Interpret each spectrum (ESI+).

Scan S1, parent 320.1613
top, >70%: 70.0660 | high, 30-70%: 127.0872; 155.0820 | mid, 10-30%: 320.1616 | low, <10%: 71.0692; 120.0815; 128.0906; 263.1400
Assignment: [M+H]+ of C16H21N3O4; probably Gly-Pro-Phe, NCC(=O)N1CCCC1C(=O)NC(Cc1ccccc1)C(=O)O or a near isomer. Class: Polypeptides. Retention 6.8 min.
Assigned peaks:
  320.1616: precursor
  263.1400: C14H19N2O3+ loss of C2H3NO
  155.0820: C7H11N2O2+ loss of C9H11NO2
  127.0872: C6H11N2O+ loss of C10H11NO3
  120.0815: C8H10N+
  70.0660: C4H8N+
Ranked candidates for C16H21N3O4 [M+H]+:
  Gly-Pro-Phe, NCC(=O)N1CCCC1C(=O)NC(Cc1ccccc1)C(=O)O, p=0.78
  none of these, p=0.22

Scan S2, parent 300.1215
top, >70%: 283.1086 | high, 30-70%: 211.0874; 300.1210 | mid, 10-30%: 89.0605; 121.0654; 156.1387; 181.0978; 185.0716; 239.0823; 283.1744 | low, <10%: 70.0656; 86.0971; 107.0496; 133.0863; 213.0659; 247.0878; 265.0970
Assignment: By mass alone: 156.1387 C9H18NO+, 133.0863 C6H13O3+, 121.0654 C8H9O+, 89.0605 C4H9O2+, 86.0971 C5H12N+. Commonly read as 89.0605 (polyethylene glycol unit), though other structures fit. Formula: undetermined. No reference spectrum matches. Retention 7.0 min.

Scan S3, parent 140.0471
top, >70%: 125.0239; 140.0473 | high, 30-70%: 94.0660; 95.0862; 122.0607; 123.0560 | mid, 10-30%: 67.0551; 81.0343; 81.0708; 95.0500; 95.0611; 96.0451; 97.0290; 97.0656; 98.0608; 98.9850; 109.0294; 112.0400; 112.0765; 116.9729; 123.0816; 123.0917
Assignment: By mass alone: 125.0239 C6H5O3+, 112.0400 C5H6NO2+, 109.0294 C6H5O2+, 97.0290 C5H5O2+, 96.0451 C5H6NO+, 95.0500 C6H7O+, 81.0343 C5H5O+. Formula: undetermined. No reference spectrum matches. Retention 6.9 min.

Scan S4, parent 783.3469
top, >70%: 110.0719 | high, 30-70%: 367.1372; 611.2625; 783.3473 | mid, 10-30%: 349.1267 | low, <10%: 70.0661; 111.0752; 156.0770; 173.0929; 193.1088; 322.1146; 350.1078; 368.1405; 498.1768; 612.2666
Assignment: Best ion formula, uncertain: C32H51N10O11S+. Retention 7.0 min.
Assigned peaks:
  783.3473: precursor
  173.0929: C7H13N2O3+
  156.0770: C6H10N3O2+
  110.0719: C5H8N3+
  70.0661: C4H8N+

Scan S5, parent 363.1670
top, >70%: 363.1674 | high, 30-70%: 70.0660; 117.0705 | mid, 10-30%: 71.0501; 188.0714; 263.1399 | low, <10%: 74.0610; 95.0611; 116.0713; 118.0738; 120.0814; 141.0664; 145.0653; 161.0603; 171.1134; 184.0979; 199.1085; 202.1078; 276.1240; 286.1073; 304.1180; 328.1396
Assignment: Ion C17H23N4O5+, likely [M+H]+ of C17H22N4O5; structure open. Retention 7.0 min.
Assigned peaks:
  363.1674: precursor
  286.1073: C14H14N4O3+•
  276.1240: C15H18NO4+ loss of C2H5N3O
  263.1399: C14H19N2O3+ loss of C3H4N2O2
  202.1078: C9H16NO4+ loss of C8H7N3O
  199.1085: C9H15N2O3+ loss of C8H8N2O2
  188.0714: C11H10NO2+ loss of C6H13N3O3
  184.0979: C9H14NO3+ loss of C8H9N3O2
  171.1134: C8H15N2O2+ loss of C9H8N2O3
  161.0603: C10H9O2+
  145.0653: C10H9O+
  141.0664: C6H9N2O2+
  120.0814: C8H10N+
  117.0705: C9H9+
  116.0713: C5H10NO2+
  95.0611: C5H7N2+
  74.0610: C3H8NO+
  71.0501: C4H7O+
  70.0660: C4H8N+

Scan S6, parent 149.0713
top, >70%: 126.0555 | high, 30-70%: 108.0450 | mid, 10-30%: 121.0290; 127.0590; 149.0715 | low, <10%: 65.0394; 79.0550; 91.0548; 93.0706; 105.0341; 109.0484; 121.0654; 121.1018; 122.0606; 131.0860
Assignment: Best ion formula, uncertain: C8H9N2O+. Retention 7.0 min.

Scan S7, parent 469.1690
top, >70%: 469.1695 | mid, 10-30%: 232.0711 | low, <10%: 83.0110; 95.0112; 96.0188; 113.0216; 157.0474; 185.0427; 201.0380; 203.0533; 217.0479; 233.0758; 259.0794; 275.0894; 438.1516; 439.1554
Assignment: [M+Na]+ of C20H30O11; a weak lead is COc1cc(C=CCO)cc(OC)c1OC(CO)COC1OC(CO)C(O)C(O)C1O or something close to it. Class: Organooxygen compounds. Retention 7.0 min.
Assigned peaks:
  469.1695: precursor
  438.1516: C19H27NaO10+•
  259.0794: C9H16NaO7+
  232.0711: C11H13NaO4+•
  217.0479: C10H10NaO4+
  203.0533: C6H12NaO6+
  201.0380: C6H10NaO6+
  185.0427: C6H10NaO5+
  157.0474: C5H10NaO4+
  113.0216: C3H6NaO3+
  95.0112: C3H4NaO2+
  83.0110: C2H4NaO2+
Ranked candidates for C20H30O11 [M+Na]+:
  COc1cc(C=CCO)cc(OC)c1OC(CO)COC1OC(CO)C(O)C(O)C1O, p=0.65
  none of these, p=0.35

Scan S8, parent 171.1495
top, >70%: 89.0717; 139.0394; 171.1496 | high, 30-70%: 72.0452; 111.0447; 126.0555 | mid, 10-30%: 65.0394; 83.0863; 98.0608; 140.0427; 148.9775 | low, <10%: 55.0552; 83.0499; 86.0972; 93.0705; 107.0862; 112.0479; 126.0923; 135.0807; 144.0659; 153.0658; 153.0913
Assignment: Ion C9H19N2O+, likely [M+H]+ of C9H18N2O; structure open. Retention 6.9 min.

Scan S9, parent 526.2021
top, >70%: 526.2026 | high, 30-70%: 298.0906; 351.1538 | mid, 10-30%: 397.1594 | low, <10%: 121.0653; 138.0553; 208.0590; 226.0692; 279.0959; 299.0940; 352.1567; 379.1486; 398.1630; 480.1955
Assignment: Best ion formula, uncertain: C21H33N3NaO11+. Retention 6.8 min.
Assigned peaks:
  526.2026: precursor
  397.1594: C16H26N2NaO8+ loss of C5H7NO3
  379.1486: C16H24N2NaO7+ loss of C5H9NO4
  351.1538: C15H24N2NaO6+ loss of C6H9NO5
  279.0959: C11H16N2NaO5+
  208.0590: C8H11NNaO4+
  138.0553: C7H8NO2+
  121.0653: C8H9O+

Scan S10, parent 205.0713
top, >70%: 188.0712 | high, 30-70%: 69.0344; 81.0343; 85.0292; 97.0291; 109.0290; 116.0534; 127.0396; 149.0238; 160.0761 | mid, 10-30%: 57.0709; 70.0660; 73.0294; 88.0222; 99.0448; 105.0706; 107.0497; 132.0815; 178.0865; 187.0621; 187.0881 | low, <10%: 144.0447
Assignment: Neutral losses: H2O to 187.0621, C5H8O4 to 73.0294. By mass alone: 127.0396 C6H7O3+, 99.0448 C5H7O2+, 97.0291 C5H5O2+, 85.0292 C4H5O2+, 81.0343 C5H5O+, 70.0660 C4H8N+, 69.0344 C4H5O+. Commonly read as 70.0660 (proline immonium), though other structures fit. Formula: undetermined. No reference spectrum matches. Retention 6.8 min.

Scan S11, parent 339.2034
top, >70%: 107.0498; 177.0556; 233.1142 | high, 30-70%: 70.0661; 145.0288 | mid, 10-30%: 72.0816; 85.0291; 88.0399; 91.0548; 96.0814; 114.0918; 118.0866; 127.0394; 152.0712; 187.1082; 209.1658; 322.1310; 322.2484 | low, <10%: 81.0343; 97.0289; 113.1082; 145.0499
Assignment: Best ion formula, uncertain: C16H27N4O4+. Another ion of the same compound would help confirm this. Retention 7.0 min.
Assigned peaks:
  209.1658: C12H21N2O+ loss of C4H6N2O3
  187.1082: C8H15N2O3+ loss of C8H12N2O
  177.0556: C10H9O3+ loss of C6H18N4O
  152.0712: C8H10NO2+ loss of C8H17N3O2
  145.0499: C6H9O4+ loss of C10H18N4
  145.0288: C9H5O2+ loss of C7H22N4O2
  127.0394: C6H7O3+
  118.0866: C5H12NO2+
  114.0918: C6H12NO+
  113.1082: C6H13N2+
  107.0498: C7H7O+
  97.0289: C5H5O2+
  96.0814: C6H10N+
  91.0548: C7H7+
  88.0399: C3H6NO2+
  85.0291: C4H5O2+
  81.0343: C5H5O+
  72.0816: C4H10N+
  70.0661: C4H8N+

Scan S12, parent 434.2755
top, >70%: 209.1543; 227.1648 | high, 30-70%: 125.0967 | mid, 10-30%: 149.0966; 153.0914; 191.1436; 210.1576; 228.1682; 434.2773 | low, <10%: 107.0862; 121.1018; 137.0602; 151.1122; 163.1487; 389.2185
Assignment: Ion C21H40NO8+, likely [M+NH4]+ of C21H36O8; structure open. Retention 6.8 min.
Assigned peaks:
  434.2773: precursor
  389.2185: C19H33O8+ loss of C2H7N
  227.1648: C13H23O3+
  209.1543: C13H21O2+
  191.1436: C13H19O+
  163.1487: C12H19+
  153.0914: C9H13O2+
  151.1122: C10H15O+
  149.0966: C10H13O+
  137.0602: C8H9O2+
  125.0967: C8H13O+
  121.1018: C9H13+
  107.0862: C8H11+

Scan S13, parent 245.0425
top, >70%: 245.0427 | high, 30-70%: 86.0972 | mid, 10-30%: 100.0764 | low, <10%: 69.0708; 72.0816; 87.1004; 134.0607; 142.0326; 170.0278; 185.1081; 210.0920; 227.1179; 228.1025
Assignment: By mass alone: 100.0764 C5H10NO+. Ranked ion formulas (unconfirmed): C9H13N2O2S2+ (66% of fragment height). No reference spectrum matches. Retention 6.9 min.

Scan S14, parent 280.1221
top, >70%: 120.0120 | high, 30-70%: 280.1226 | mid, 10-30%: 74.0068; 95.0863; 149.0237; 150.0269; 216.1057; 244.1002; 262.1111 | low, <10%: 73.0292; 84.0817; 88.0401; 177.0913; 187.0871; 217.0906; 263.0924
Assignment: Best ion formula, uncertain: C11H22NO5S+. Retention 7.0 min.
Assigned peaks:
  280.1226: precursor
  217.0906: C10H17O3S+ loss of CH5NO2
  216.1057: C10H18NO2S+ loss of CH2O2 + H2O
  177.0913: C11H13O2+ loss of H9NO3S
  149.0237: C8H5O3+ loss of C3H17NO2S
  120.0120: C3H6NO2S+ loss of C8H16O3
  95.0863: C7H11+ loss of C4H11NO5S
  88.0401: C3H6NO2+ loss of C8H16O3S
  84.0817: C5H10N+ loss of C6H12O5S
  74.0068: C2H4NS+
  73.0292: C3H5O2+

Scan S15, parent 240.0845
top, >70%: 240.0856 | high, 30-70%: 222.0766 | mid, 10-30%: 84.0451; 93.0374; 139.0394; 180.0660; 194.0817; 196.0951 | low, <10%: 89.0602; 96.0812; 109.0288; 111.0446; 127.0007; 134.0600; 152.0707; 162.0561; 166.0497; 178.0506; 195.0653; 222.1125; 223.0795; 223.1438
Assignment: Ion C9H15NNaO5+, likely [M+Na]+ of C9H15NO5; structure open. Class: Carboxylic acids and derivatives. Another ion of the same compound would help confirm this. Retention 6.8 min.
Assigned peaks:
  240.0856: precursor
  196.0951: C8H15NNaO3+ loss of CO2
  180.0660: C9H10NO3+ loss of H5NaO2
  162.0561: C9H8NO2+ loss of H7NaO3
  152.0707: C8H10NO2+ loss of CH5NaO3
  139.0394: C7H7O3+ loss of C2H8NNaO2
  134.0600: C8H8NO+ loss of CH7NaO4
  127.0007: C3H4NaO4+ loss of C6H11NO
  111.0446: C6H7O2+ loss of C3H8NNaO3
  109.0288: C6H5O2+ loss of C3H10NNaO3
  96.0812: C6H10N+ loss of C3H5NaO5
  89.0602: C4H9O2+ loss of C5H6NNaO3
  84.0451: C4H6NO+ loss of C5H9NaO4

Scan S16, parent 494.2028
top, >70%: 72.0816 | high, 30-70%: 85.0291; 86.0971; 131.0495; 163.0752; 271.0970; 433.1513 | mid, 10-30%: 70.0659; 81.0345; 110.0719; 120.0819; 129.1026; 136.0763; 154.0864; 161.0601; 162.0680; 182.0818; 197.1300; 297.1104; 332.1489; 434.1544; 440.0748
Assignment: By mass alone: 136.0763 C8H10NO+, 131.0495 C9H7O+, 129.1026 C6H13N2O+, 120.0819 C8H10N+, 110.0719 C5H8N3+, 86.0971 C5H12N+, 85.0291 C4H5O2+, 72.0816 C4H10N+, 70.0659 C4H8N+. Commonly read as 120.0819 (phenylalanine immonium), 110.0719 (histidine immonium), 86.0971 (leucine or isoleucine immonium), though other structures fit. Formula: undetermined. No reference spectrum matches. Retention 6.8 min.

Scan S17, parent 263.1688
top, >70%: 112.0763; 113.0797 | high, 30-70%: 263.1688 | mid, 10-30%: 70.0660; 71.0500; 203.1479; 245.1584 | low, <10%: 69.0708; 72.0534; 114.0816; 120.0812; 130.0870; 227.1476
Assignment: Best ion formula, uncertain: C12H24NO5+. What was isolated is the M+1 isotope of that ion. Retention 7.0 min.

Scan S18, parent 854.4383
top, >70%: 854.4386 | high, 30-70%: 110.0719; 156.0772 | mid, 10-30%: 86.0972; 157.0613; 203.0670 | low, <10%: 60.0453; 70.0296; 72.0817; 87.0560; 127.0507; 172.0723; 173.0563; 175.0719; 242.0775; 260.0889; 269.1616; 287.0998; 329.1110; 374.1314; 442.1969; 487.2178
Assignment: Best ion formula, uncertain: C36H60N11O13+. Retention 7.0 min.
Assigned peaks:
  854.4386: precursor
  329.1110: C12H17N4O7+
  260.0889: C9H14N3O6+
  203.0670: C7H11N2O5+
  175.0719: C6H11N2O4+
  173.0563: C6H9N2O4+
  172.0723: C6H10N3O3+
  157.0613: C6H9N2O3+
  156.0772: C6H10N3O2+
  127.0507: C5H7N2O2+
  110.0719: C5H8N3+
  87.0560: C3H7N2O+
  86.0972: C5H12N+
  72.0817: C4H10N+
  70.0296: C3H4NO+
  60.0453: C2H6NO+

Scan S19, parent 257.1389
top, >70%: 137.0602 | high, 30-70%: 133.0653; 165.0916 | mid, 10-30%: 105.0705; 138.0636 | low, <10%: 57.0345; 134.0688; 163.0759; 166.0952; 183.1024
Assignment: Tentatively 2-[4-(3-Hydroxypropyl)-2-methoxyphenoxy]-1,3-propanediol, COc1cc(CCCO)ccc1OC(CO)CO (C13H20O5, [M+H]+). Class: Phenol ethers. Retention 7.0 min.
Assigned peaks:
  183.1024: C10H15O3+ loss of C3H6O2
  165.0916: C10H13O2+ loss of C3H8O3
  163.0759: C10H11O2+ loss of C3H10O3
  137.0602: C8H9O2+ loss of C5H12O3
  133.0653: C9H9O+ loss of C4H12O4
  105.0705: C8H9+ loss of C5H12O5
  57.0345: C3H5O+
Ranked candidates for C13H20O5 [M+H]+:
  2-[4-(3-Hydroxypropyl)-2-methoxyphenoxy]-1,3-propanediol, COc1cc(CCCO)ccc1OC(CO)CO, p=0.64
  none of these, p=0.36

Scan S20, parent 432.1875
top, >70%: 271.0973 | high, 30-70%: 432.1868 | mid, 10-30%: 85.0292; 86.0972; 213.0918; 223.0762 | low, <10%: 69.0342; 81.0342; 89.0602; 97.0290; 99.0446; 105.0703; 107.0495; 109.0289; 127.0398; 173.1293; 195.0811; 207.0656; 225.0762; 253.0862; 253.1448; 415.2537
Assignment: Best ion formula, uncertain: C19H30NO10+. Another ion of the same compound would help confirm this. Retention 7.1 min.
Assigned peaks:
  432.1868: precursor
  271.0973: C16H15O4+ loss of C3H15NO6
  253.1448: C14H21O4+ loss of C5H9NO6
  225.0762: C11H13O5+
  223.0762: C15H11O2+
  213.0918: C14H13O2+
  207.0656: C11H11O4+
  195.0811: C14H11O+
  127.0398: C6H7O3+
  109.0289: C6H5O2+
  107.0495: C7H7O+
  105.0703: C8H9+
  99.0446: C5H7O2+
  97.0290: C5H5O2+
  89.0602: C4H9O2+
  86.0972: C5H12N+
  85.0292: C4H5O2+
  81.0342: C5H5O+
  69.0342: C4H5O+

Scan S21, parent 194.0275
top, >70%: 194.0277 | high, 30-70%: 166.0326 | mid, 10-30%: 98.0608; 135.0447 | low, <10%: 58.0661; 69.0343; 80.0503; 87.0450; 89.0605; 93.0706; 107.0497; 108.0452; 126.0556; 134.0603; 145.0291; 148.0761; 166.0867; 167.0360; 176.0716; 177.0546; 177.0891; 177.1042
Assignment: Neutral losses: CO to 166.0326. Ranked ion formulas (unconfirmed): C9H8NO2S+ (57% of fragment height). Assuming C9H8NO2S+: main product ions: 166.0326 C8H8NOS+, 145.0291 C9H5O2+, 135.0447 C8H7O2+, 134.0603 C8H8NO+, 108.0452 C6H6NO+, 107.0497 C7H7O+, 80.0503 C5H6N+, 69.0343 C4H5O+. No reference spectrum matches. Retention 6.9 min.

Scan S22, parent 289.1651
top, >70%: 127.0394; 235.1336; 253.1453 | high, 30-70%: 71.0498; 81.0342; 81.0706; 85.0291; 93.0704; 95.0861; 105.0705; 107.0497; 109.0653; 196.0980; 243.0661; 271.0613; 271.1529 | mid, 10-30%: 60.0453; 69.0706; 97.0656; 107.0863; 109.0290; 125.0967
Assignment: Neutral losses: 2 H2O to 253.1453, 3 H2O to 235.1336. By mass alone: 127.0394 C6H7O3+, 125.0967 C8H13O+, 109.0653 C7H9O+, 107.0863 C8H11+, 97.0656 C6H9O+, 95.0861 C7H11+, 93.0704 C7H9+, 85.0291 C4H5O2+, 81.0706 C6H9+, 81.0342 C5H5O+, 71.0498 C4H7O+, 69.0706 C5H9+. Formula: undetermined. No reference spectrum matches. Retention 6.9 min.

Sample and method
Sample origin: Cyrtopodium glutiniferum
Instrument: Q Exactive Plus
Preparation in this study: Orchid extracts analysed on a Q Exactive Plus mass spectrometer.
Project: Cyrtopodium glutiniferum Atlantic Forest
